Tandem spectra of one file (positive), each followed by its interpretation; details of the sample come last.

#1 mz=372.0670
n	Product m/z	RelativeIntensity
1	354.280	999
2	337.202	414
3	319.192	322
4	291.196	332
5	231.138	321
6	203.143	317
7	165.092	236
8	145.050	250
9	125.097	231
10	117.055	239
Low-mass fragments fit 145.050 C6H9O4+, 117.055 C5H9O3+. No confident formula. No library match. Elutes at 7.8 min.

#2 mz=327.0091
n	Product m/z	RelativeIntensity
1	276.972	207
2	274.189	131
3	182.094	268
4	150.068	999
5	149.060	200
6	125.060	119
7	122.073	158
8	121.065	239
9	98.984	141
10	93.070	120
Low-mass fragments fit 125.060 C7H9O2+, 121.065 C8H9O+, 93.070 C7H9+. Ranked ion formulas (unconfirmed): C14H12ClO5S+ 0.23; C11H12BrN4O3+ 0.08. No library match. Elutes at 7.8 min.

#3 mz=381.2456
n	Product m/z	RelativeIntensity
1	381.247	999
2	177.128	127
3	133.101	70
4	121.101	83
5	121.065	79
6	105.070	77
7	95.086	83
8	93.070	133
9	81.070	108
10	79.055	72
Low-mass fragments fit 133.101 C10H13+, 121.101 C9H13+, 121.065 C8H9O+, 105.070 C8H9+, 95.086 C7H11+, 93.070 C7H9+, 81.070 C6H9+, 79.055 C6H7+. Ranked ion formulas (unconfirmed): C22H37O3S+ 0.37. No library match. Elutes at 8.0 min.

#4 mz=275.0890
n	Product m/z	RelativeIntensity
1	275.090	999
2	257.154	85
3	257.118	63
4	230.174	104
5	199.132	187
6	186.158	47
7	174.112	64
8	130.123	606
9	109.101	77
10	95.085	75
The ion is C13H16NaO5+. Another ion of the same compound would help confirm this. Elutes at 8.0 min.

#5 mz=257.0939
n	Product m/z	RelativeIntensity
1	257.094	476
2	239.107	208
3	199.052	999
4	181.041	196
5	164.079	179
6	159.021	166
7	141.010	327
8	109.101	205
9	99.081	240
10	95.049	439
Low-mass fragments fit 109.101 C8H13+, 99.081 C6H11O+, 95.049 C6H7O+. Ranked ion formulas (unconfirmed): C12H18O4P+ 0.40. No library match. Elutes at 7.8 min.

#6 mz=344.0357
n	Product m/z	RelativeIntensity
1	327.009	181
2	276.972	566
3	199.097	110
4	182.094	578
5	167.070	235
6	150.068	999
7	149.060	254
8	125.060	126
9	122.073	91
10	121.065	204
Losses from the precursor: NH3 to 327.009. Low-mass fragments fit 125.060 C7H9O2+, 121.065 C8H9O+. Ranked ion formulas (unconfirmed): C14H15ClNO5S+ 0.40. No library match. Elutes at 7.8 min.

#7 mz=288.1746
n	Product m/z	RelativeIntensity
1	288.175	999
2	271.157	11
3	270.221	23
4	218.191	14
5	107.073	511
Tentative composition C21H22N+. Elutes at 7.9 min.
Peak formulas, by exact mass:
288.175 = C21H22N+ precursor
107.073 = C7H9N+•

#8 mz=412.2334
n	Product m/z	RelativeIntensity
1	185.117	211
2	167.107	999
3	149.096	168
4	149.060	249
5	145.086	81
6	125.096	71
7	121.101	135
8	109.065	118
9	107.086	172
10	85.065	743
C21H34NO7+; most likely C21H30O7 as [M+NH4]+. No structure assigned. Elutes at 7.9 min.
Peak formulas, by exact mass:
185.117 = C10H17O3+
167.107 = C10H15O2+
149.096 = C10H13O+
149.060 = C9H9O2+
145.086 = C7H13O3+
125.096 = C8H13O+
121.101 = C9H13+
109.065 = C7H9O+
107.086 = C8H11+
85.065 = C5H9O+

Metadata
Source given for the study: environmental samples
MS platform: Q Exactive
Sample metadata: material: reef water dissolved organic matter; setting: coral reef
Data set: Moorea2021 Diel PearlJam Recharge
Tags: Coral reefs, DOM
MassIVE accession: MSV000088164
